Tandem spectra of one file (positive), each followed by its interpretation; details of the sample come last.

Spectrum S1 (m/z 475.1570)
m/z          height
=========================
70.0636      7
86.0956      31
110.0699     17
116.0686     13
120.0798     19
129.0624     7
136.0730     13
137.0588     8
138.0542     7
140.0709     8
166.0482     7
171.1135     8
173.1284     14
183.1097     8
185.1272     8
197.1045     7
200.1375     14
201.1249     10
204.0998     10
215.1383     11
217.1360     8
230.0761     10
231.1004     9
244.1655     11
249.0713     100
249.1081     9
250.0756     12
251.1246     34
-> Low-mass fragments fit 120.0798 C8H10N+, 86.0956 C5H12N+. Commonly read as 120.0798 (phenylalanine immonium), 86.0956 (leucine or isoleucine immonium), though other structures fit. No confident formula. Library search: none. It comes off at 3.0 min.

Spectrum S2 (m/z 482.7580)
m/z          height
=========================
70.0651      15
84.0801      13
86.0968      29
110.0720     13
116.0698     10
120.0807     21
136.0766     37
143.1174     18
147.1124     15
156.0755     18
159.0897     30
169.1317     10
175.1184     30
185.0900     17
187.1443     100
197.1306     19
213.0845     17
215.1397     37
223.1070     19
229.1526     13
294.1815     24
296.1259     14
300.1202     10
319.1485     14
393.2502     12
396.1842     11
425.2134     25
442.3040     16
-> Low-mass fragments fit 156.0755 C6H10N3O2+, 143.1174 C7H15N2O+, 120.0807 C8H10N+, 116.0698 C5H10NO2+, 86.0968 C5H12N+, 84.0801 C5H10N+, 70.0651 C4H8N+. Commonly read as 120.0807 (phenylalanine immonium), 86.0968 (leucine or isoleucine immonium), 70.0651 (proline immonium), though other structures fit. No confident formula. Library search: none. It comes off at 3.1 min.

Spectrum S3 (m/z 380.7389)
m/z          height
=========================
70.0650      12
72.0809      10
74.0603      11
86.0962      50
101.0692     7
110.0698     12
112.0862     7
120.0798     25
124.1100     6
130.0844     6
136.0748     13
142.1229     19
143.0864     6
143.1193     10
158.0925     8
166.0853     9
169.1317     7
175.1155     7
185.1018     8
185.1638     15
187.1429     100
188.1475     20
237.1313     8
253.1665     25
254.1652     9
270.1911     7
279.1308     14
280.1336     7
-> Low-mass fragments fit 120.0798 C8H10N+, 112.0862 C5H10N3+, 86.0962 C5H12N+, 74.0603 C3H8NO+, 72.0809 C4H10N+, 70.0650 C4H8N+. Commonly read as 120.0798 (phenylalanine immonium), 86.0962 (leucine or isoleucine immonium), though other structures fit. No confident formula. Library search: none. It comes off at 3.1 min.

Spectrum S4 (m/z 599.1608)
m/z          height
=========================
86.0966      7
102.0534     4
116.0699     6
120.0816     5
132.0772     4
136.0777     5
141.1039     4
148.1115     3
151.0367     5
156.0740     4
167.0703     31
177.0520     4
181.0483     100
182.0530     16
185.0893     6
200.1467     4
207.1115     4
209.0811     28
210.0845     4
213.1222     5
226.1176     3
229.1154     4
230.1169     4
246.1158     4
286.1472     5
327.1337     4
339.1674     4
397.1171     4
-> Low-mass fragments fit 167.0703 C9H11O3+, 116.0699 C5H10NO2+, 86.0966 C5H12N+. No confident formula. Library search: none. It comes off at 3.3 min.

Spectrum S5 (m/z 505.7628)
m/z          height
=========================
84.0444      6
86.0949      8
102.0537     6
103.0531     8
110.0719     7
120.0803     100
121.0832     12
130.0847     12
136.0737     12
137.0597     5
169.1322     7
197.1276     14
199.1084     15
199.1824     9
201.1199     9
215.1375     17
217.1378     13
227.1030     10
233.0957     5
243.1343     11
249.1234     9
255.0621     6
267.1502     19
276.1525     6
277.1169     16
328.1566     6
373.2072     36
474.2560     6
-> Low-mass fragments fit 137.0597 C8H9O2+, 120.0803 C8H10N+, 103.0531 C8H7+, 102.0537 C4H8NO2+, 84.0444 C4H6NO+. Commonly read as 120.0803 (phenylalanine immonium), though other structures fit. No confident formula. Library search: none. It comes off at 3.4 min.

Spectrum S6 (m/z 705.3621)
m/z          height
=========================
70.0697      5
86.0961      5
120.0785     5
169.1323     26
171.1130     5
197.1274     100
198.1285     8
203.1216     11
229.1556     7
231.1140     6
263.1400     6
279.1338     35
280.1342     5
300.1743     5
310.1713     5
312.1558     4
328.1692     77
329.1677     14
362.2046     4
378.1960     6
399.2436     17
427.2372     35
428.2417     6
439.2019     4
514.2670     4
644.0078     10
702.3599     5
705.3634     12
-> Ion C34H53N6O8S+, likely [M+H]+ of C34H52N6O8S; structure open. It comes off at 3.5 min.
Fragment ions: 86.0961 = C5H12N+; 169.1323 = C9H17N2O+; 197.1274 = C10H17N2O2+; 310.1713 = C10H24N5O6+; 439.2019 = C25H31N2O3S+; 705.3634 = precursor
Candidates for C34H52N6O8S [M+H]+, with the chance of each: CSCCC(NC(=O)C(NC(=O)C1CCCN1)C(C)C)C(=O)NC(C(=O)N1CCCC1C(=O)NC(Cc1ccc(O)cc1)C(=O)O)C(C)C (in silico) (0.11); none of these (0.89)

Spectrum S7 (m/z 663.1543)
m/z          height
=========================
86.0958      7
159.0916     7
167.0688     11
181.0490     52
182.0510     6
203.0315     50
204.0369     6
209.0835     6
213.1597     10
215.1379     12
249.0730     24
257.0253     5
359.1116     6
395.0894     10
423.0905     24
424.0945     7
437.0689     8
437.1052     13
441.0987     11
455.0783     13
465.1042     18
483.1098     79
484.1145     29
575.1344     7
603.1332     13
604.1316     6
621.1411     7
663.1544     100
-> Neutral losses: C2H4O2 to 603.1332. Low-mass fragments fit 86.0958 C5H12N+. No confident formula. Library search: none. It comes off at 3.6 min.

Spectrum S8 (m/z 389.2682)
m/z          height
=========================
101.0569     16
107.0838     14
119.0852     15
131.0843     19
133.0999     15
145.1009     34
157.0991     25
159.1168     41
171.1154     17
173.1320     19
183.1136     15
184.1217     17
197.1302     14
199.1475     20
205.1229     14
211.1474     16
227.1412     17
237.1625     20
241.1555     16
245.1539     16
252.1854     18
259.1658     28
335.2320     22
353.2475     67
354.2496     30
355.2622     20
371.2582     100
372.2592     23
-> Ion formula C24H37O4+; adduct and structure open. This scan alone may not settle the call. It comes off at 4.5 min.
Fragment ions: 119.0852 = C9H11+; 131.0843 = C10H11+; 133.0999 = C10H13+; 145.1009 = C11H13+; 159.1168 = C12H15+; 171.1154 = C13H15+; 173.1320 = C13H17+; 199.1475 = C15H19+; 211.1474 = C16H19+; 227.1412 = C16H19O+; 252.1854 = C19H24+•; 353.2475 = C24H33O2+ (2 H2O lost); 371.2582 = C24H35O3+ (H2O lost)

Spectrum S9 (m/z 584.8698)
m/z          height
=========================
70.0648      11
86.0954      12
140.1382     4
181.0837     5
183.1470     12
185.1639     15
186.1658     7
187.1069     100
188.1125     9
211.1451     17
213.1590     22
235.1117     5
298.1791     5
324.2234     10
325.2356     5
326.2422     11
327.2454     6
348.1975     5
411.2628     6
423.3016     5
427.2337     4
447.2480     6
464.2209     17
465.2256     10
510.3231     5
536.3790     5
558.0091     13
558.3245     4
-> Low-mass fragments fit 86.0954 C5H12N+, 70.0648 C4H8N+. No confident formula. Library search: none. It comes off at 4.6 min.

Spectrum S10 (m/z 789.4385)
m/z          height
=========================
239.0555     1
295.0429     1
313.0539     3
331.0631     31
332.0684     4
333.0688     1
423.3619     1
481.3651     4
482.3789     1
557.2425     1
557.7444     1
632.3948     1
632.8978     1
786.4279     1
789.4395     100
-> Likely Soyasaponin IV, CC1(C)CC(O)C2(C)CCC3(C)C(=CCC4C5(C)CCC(OC6OC(C(=O)O)C(O)C(O)C6OC6OCC(O)C(O)C6O)C(C)(CO)C5CCC43C)C2C1 or a close isomer (C41H66O13, [M+Na]+). It comes off at 5.5 min.
Fragment ions: 313.0539 = C13H13O9+; 789.4395 = precursor
Candidates for C41H66O13 [M+Na]+, with the chance of each: Soyasaponin IV, CC1(C)CC(O)C2(C)CCC3(C)C(=CCC4C5(C)CCC(OC6OC(C(=O)O)C(O)C(O)C6OC6OCC(O)C(O)C6O)C(C)(CO)C5CCC43C)C2C1 (0.23); none of these (0.77)

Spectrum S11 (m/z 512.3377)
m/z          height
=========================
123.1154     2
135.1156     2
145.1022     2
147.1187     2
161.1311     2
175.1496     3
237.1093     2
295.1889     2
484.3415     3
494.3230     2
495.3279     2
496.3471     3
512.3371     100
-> Best ion formula, uncertain: C31H46NO5+. This scan alone may not settle the call. It comes off at 5.5 min.
Fragment ions: 123.1154 = C9H15+; 135.1156 = C10H15+; 161.1311 = C12H17+; 295.1889 = C17H27O4+; 484.3415 = C30H46NO4+ (CO lost); 494.3230 = C31H44NO4+ (H2O lost); 512.3371 = precursor

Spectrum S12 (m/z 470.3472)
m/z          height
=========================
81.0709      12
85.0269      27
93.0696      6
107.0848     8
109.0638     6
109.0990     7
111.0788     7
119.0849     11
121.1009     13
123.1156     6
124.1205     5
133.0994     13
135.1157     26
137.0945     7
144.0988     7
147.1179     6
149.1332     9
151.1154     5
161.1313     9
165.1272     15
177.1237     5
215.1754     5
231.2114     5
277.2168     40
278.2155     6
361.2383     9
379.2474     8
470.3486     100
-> Low-mass fragments fit 165.1272 C11H17O+, 161.1313 C12H17+, 135.1157 C10H15+, 123.1156 C9H15+, 121.1009 C9H13+, 119.0849 C9H11+, 107.0848 C8H11+, 93.0696 C7H9+. No confident formula. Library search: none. It comes off at 6.0 min.

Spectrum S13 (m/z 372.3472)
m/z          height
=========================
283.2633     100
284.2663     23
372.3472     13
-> Likely 2-hexadecanoyloxyethyl-(2-hydroxyethyl)-dimethylazanium, CCCCCCCCCCCCCCCC(=O)OCC[N+](C)(C)CCO or a close isomer (C22H46NO3, [M]+). It comes off at 6.8 min.
Fragment ions: 283.2633 = C18H35O2+ (C4H11NO lost); 372.3472 = precursor
Candidates for C22H46NO3 [M]+, with the chance of each: 2-hexadecanoyloxyethyl-(2-hydroxyethyl)-dimethylazanium, CCCCCCCCCCCCCCCC(=O)OCC[N+](C)(C)CCO (0.82); none of these (0.18)

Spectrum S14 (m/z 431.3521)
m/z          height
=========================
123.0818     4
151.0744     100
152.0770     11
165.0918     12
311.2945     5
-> Ion C28H47O3+, likely [M+H]+ of C28H46O3; structure open. Class: Prenol lipids. It comes off at 7.6 min.
Fragment ions: 151.0744 = C9H11O2+; 311.2945 = C20H39O2+
Candidates for C28H46O3 [M+H]+, with the chance of each: Cc1c(O)cc2c(c1C)OC(C)(CCCC(C)CCCC(C)CCCC(C)C=O)CC2 (in silico) (0.08); Cc1c(O)cc2c(c1C)OC(C)(CCCC(C)CCCC(C)CCCC(C)C)CC2=O (0.04); Cc1c(O)cc2c(c1C)OC(C)(CCCC(C)CCCC(C)CCC1OC1(C)C)CC2 (in silico) (0.03); none of these (0.85)

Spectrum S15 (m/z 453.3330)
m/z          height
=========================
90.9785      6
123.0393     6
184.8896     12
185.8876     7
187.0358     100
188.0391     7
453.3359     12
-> Best ion formula, uncertain: C28H46NaO3+. It comes off at 9.8 min.
Fragment ions: 90.9785 = C3NaO2+; 187.0358 = C9H8NaO3+; 453.3359 = precursor
Candidates for C28H46O3 [M+Na]+, with the chance of each: Cc1c(O)cc2c(c1C=O)OC(C)(CCCC(C)CCCC(C)CCCC(C)C)CC2 (0.11); Cc1cc(O)c(C=O)c2c1OC(C)(CCCC(C)CCCC(C)CCCC(C)C)CC2 (0.10); CC(=O)c1c(O)ccc2c1OC(C)(CCCC(C)CCCC(C)CCCC(C)C)CC2 (0.06); CC(=O)c1cc2c(cc1O)OC(C)(CCCC(C)CCCC(C)CCCC(C)C)CC2 (0.04); none of these (0.69)

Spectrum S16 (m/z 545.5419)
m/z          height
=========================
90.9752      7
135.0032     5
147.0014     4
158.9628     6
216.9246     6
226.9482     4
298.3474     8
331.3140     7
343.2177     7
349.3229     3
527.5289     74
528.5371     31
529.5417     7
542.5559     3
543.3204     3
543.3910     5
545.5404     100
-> Likely inorganic or metal-containing ion. It comes off at 11.3 min.

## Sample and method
Species: Mus musculus
Mass spectrometer: maXis
Sample: extract: 50% methanol; treatment: Salmonella infection; time: day 11; material: feces; method: C18 reverse phase, positive ESI, Bruker maXis Impact; sex: male; health: unhealthy (Salmonella infected)
Project: SEED - Mouse Fecal Samples
Repository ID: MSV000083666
